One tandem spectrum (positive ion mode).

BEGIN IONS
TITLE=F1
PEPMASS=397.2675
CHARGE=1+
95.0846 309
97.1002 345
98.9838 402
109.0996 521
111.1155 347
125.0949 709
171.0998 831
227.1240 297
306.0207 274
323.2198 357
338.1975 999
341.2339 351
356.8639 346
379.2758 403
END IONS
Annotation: Small ions: 171.0998 C9H15O3+, 125.0949 C8H13O+, 111.1155 C8H15+, 109.0996 C8H13+, 97.1002 C7H13+, 95.0846 C7H11+. Observed at 31.4 min.

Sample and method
Species: Homo sapiens
Acquired on: LTQ Orbitrap Velos
Run details: treatment: pandemic H1N1 influenza virus (Cal04); method: lipidomics LC-MS/MS, positive mode, C18 column, LTQ Orbitrap Velos; strain: Calu-3; time: 12 h; extract: MPLEx chloroform/methanol, organic phase (lipids); material: cultured lung cells, lipid extract
Data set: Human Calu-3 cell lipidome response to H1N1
Keywords: omics, lipidomics, H7N9
